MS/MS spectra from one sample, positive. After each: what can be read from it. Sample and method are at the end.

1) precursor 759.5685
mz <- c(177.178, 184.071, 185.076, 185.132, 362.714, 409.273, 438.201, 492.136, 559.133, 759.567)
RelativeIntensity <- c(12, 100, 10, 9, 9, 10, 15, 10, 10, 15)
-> A weak lead: PC 34:2, C42H80NO8P, [M+H]+. The selected precursor is its M+1 isotope peak. It comes off at 379 s.

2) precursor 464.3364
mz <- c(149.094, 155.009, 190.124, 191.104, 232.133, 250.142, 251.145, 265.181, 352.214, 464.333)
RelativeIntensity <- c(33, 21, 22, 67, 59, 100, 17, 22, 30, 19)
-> Ion formula probably C27H46NO5+. Some main peaks are unassigned, so the spectrum may be mixed. It comes off at 550 s.

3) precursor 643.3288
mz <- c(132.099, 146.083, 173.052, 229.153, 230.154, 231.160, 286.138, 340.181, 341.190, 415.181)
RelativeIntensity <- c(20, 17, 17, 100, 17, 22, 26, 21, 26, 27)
ion <- c(NA, NA, NA, NA, NA, NA, "C12H20N3O5+", NA, NA, "C17H27N4O8+")
-> Likely formula C28H46N6O11 ([M+H]+, ion C28H47N6O11+). This scan alone may not settle the call. It comes off at 204 s.

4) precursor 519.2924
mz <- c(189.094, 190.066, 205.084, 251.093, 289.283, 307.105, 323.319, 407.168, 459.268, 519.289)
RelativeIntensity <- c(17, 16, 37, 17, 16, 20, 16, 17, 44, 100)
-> Precursor loses C2H4O2 to 459.268. It comes off at 498 s.

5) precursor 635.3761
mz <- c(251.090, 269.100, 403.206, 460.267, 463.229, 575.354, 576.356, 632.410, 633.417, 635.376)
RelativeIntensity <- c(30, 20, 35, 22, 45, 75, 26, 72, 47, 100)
ion <- c(NA, NA, "C21H32NaO6+", NA, "C23H36NaO8+", "C31H52NaO8+ loss of C2H4O2", NA, NA, NA, "C33H56NaO10+ precursor")
-> Likely formula C33H56O10 ([M+Na]+, ion C33H56NaO10+). It comes off at 538 s.

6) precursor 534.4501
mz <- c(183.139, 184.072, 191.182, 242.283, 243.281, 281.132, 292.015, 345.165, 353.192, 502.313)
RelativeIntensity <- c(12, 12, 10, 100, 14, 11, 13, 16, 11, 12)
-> Ranked ion formulas (unconfirmed): C33H60NO4+ (score 0.40, explains 50%). It comes off at 432 s.

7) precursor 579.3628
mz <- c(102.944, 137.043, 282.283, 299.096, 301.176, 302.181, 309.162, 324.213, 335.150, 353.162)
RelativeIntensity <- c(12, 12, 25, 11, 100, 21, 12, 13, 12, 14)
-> Composition C34H52NaO6+; not identified further. This scan alone may not settle the call. It comes off at 393 s.

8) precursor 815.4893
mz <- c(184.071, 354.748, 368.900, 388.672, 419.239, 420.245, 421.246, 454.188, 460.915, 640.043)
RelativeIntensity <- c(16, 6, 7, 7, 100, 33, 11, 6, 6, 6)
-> Ion formula probably C44H72NaO12+. It comes off at 350 s.

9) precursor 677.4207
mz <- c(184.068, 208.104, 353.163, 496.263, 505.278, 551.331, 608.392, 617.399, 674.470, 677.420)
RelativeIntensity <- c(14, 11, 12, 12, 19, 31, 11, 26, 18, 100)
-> Precursor loses C2H4O2 to 617.399. It comes off at 574 s.

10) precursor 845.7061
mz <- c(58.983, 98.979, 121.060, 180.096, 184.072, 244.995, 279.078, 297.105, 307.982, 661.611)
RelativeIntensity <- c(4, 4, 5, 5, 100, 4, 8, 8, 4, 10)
ion <- c(NA, NA, "C3H9N2O3+", NA, NA, NA, NA, NA, NA, NA)
-> A weak lead: PC O-40:2, C48H94NO7P, [M+NH4]+. This scan alone may not settle the call. It comes off at 556 s.

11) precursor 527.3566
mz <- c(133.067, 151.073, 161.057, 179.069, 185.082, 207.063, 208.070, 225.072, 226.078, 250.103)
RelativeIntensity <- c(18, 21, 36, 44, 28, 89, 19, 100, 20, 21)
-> Ion formula probably C29H51O8+. This ion alone may not settle the call. Some main peaks are unassigned, so the spectrum may be mixed. It comes off at 562 s.

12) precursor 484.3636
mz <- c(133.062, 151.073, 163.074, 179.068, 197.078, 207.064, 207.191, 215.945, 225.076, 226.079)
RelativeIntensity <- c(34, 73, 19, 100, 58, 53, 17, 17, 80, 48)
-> Ion formula probably C27H50NO6+. Some main peaks are unassigned, so the spectrum may be mixed. It comes off at 557 s.

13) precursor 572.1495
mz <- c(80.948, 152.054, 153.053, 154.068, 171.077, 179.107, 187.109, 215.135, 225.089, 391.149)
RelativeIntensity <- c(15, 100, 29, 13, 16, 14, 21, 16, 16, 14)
ion <- c(NA, "C4H10NO5+", NA, NA, NA, "C11H15O2+", NA, NA, NA, NA)
-> Ion formula probably C20H27N7O11P+. It comes off at 161 s.
Ranked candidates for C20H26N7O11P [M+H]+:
Cc1cn(C2CC(OP(=O)(O)OCC3OC(n4cnc5c(=O)[nH]c(N)nc54)CC3O)C(CO)O2)c(=O)[nH]c1=O, p=0.21
Cc1cn(C2CC(CO)C(OP(=O)(O)OCC3OC(n4cnc5c(=O)[nH]c(N)nc54)CC3O)O2)c(=O)[nH]c1=O, p=0.08
Cc1c2n(c(=O)[nH]c1=O)COC(CO)(COP(=O)(O)OC1CC(n3cnc4c(=O)[nH]c(N)nc43)OC1CO)C2, p=0.07
Cc1cn(C2CC(O)C(COP(=O)(O)OC3CC(n4cnc5c(=O)[nH]c(N)nc54)OC3CO)O2)c(=O)[nH]c1=O, p=0.04
something else, p=0.60

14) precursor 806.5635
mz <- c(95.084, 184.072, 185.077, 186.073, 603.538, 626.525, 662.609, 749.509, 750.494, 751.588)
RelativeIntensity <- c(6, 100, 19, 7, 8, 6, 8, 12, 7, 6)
ion <- c("C7H11+", NA, NA, NA, "C39H71O4+", NA, NA, "C43H74O8P+ loss of C3H7N", NA, NA)
-> Likely formula C46H80NO8P ([M+H]+, ion C46H81NO8P+). It comes off at 495 s.

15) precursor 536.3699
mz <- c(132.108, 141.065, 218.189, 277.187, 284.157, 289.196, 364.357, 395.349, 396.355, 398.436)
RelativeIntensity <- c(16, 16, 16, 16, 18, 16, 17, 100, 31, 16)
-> Ion formula probably C27H55NO7P+. It comes off at 489 s.

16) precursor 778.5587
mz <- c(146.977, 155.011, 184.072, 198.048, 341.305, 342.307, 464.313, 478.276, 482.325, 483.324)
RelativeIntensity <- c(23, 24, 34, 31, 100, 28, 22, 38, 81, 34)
ion <- c(NA, "C3H8O5P+", NA, NA, "C21H41O3+", NA, "C23H47NO6P+", "C19H45NO10P+", "C23H49NO7P+", NA)
-> Ion formula probably C41H81NO10P+. It comes off at 443 s.

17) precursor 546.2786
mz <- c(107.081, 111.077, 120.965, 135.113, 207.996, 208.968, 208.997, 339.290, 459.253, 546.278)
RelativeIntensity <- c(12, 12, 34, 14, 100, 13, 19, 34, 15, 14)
ion <- c(NA, "C5H12NaO+", NA, NA, NA, NA, NA, "C21H39O3+", NA, "C24H46NNaO9P+ precursor")
-> Likely the lipid LPS 18:1 (C24H46NO9P, [M+Na]+). This scan alone may not settle the call. It comes off at 399 s.

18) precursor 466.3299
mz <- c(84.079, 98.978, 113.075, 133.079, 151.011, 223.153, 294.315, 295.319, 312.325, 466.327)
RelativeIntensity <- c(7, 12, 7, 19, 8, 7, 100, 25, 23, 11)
ion <- c(NA, NA, NA, NA, NA, NA, "C20H40N+", NA, "C20H42NO+", "C23H49NO6P+ precursor")
-> A weak lead: LPE O-18:1, C23H48NO6P, [M+H]+. It comes off at 457 s.

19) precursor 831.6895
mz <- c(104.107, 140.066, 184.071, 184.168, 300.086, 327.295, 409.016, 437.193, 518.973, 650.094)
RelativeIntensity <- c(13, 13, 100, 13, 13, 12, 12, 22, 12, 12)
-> Ion formula probably C47H96N2O7P+. This scan alone may not settle the call. It comes off at 379 s.

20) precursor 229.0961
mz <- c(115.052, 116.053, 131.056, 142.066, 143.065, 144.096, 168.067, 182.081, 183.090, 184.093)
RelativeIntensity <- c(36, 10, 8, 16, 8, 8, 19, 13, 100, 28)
ion <- c(NA, NA, NA, "C10H8N+ loss of C3H5NO2", NA, NA, NA, NA, "C12H11N2+ loss of CH2O2", NA)
-> Ion formula probably C13H13N2O2+. It comes off at 190 s.
Ranked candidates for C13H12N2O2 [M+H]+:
1,4,10,10a-tetrahydrophenazine-1-carboxylic acid, O=C(O)C1C=CCC2=Nc3ccccc3NC21, p=0.05
CC1=NC(C(=O)O)Cc2c1[nH]c1ccccc21, p=0.04
1,4,5,10-tetrahydrophenazine-1-carboxylic acid, O=C(O)C1C=CCC2=C1Nc1ccccc1N2, p=0.03
something else, p=0.88

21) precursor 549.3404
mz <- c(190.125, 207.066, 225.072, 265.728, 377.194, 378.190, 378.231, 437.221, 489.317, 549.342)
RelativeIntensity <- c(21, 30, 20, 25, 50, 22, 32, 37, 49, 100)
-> Composition C29H50NaO8+; not identified further. This scan alone may not settle the call. It comes off at 534 s.

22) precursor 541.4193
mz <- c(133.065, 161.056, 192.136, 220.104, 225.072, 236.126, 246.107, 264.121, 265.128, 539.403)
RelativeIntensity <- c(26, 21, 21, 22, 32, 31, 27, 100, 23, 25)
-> No confident match or formula. It comes off at 547 s.

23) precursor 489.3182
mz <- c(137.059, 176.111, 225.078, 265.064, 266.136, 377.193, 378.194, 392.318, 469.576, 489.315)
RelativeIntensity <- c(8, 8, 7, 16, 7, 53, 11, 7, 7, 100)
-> Ion formula probably C27H46NaO6+. This ion alone may not settle the call. It comes off at 559 s.

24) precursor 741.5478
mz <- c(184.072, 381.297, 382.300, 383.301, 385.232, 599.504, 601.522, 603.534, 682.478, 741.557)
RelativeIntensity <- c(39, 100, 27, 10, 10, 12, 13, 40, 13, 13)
ion <- c(NA, NA, NA, NA, NA, NA, NA, NA, "C36H70NNaO7P+ loss of C3H9N", "C39H79N2NaO7P+ precursor")
-> A weak lead: SM 34:1;O3, C39H79N2O7P, [M+Na]+. This scan alone may not settle the call. It comes off at 548 s.

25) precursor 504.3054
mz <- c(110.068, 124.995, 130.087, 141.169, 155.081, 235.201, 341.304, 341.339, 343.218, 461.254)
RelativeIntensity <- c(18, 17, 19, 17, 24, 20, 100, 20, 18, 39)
ion <- c(NA, NA, "C6H12NO2+", NA, NA, "C14H28NaO+", "C21H41O3+", "C22H45O2+", NA, NA)
-> A weak lead: LPE 18:0, C23H48NO7P, [M+Na]+. This scan alone may not settle the call. It comes off at 433 s.

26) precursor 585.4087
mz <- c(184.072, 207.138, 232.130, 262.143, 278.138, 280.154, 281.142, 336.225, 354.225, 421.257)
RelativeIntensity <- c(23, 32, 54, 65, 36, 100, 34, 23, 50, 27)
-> Ranked ion formulas (unconfirmed): C31H57N2O8+ (score 0.15, explains 87%). It comes off at 525 s.

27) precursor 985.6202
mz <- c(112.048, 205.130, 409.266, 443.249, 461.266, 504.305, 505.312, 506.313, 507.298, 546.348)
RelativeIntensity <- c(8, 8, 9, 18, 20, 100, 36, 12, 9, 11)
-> Ion formula probably C46H96N2NaO14P2+. This scan alone may not settle the call. It comes off at 443 s.

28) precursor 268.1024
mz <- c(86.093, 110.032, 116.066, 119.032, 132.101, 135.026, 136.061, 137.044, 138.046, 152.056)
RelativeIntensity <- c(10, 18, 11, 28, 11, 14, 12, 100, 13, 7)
ion <- c(NA, NA, NA, "C4H7O4+", NA, NA, "C5H6N5+", "C5H5N4O+", NA, "C5H6N5O+")
-> Likely formula C10H13N5O4 ([M+H]+, ion C10H14N5O4+). It comes off at 29 s.

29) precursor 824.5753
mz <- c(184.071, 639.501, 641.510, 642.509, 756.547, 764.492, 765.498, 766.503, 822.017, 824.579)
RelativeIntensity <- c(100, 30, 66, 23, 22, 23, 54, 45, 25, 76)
ion <- c(NA, NA, NA, NA, NA, NA, "C41H75NaO9P+ loss of C3H9N", "C40H74NNaO9P+ loss of C4H10", NA, "C44H84NNaO9P+ precursor")
-> Ion formula probably C44H84NNaO9P+. Class: Glycerophospholipids. It comes off at 544 s.

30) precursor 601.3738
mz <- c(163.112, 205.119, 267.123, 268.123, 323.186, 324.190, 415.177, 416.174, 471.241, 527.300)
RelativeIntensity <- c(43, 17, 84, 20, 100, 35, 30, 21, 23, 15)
ion <- c("C11H15O+", NA, "C14H19O5+", NA, "C18H27O5+", NA, "C23H27O7+", NA, NA, "C31H43O7+ loss of C4H10O")
-> Likely formula C35H52O8 ([M+H]+, ion C35H53O8+). It comes off at 509 s.
Ranked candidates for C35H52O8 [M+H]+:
CC(C)(C)c1cc(CCC(=O)OCC(CO)(CO)COC(=O)CCc2cc(C(C)(C)C)c(O)c(C(C)(C)C)c2)ccc1O (in silico), p=0.12
something else, p=0.88

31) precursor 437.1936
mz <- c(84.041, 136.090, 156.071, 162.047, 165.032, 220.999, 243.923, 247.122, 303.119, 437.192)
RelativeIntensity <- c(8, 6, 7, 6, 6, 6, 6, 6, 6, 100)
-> Ion formula probably C24H30NaO6+. This scan alone may not settle the call. It comes off at 360 s.

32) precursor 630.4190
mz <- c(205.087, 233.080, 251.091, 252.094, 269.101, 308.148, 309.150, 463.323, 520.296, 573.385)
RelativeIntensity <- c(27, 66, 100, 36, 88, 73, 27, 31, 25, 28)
ion <- c("C12H13O3+", "C13H13O4+", "C13H15O5+", NA, "C13H17O6+", "C16H22NO5+", NA, "C24H47O8+", NA, NA)
-> Ion formula probably C33H60NO10+. This ion alone may not settle the call. It comes off at 542 s.

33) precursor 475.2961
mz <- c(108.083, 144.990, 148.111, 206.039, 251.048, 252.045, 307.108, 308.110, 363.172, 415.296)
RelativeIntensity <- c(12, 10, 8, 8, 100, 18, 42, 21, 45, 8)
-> Ion formula probably C28H44O4P+. It comes off at 498 s.

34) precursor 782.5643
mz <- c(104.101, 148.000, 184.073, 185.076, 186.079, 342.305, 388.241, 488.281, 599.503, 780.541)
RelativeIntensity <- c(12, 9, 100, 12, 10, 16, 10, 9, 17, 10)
ion <- c(NA, NA, NA, NA, NA, NA, NA, NA, "C39H67O4+", NA)
-> Likely formula C44H80NO8P ([M+H]+, ion C44H81NO8P+). It comes off at 447 s.

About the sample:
Source given for the study: Homo sapiens
Acquired on: maXis
Preparation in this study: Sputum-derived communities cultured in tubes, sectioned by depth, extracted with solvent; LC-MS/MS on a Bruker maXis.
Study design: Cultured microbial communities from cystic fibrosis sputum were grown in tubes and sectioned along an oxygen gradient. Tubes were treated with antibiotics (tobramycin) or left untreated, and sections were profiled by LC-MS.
Treatment: untreated
Material: sputum culture section
Data set: 3D WinCF Tubes
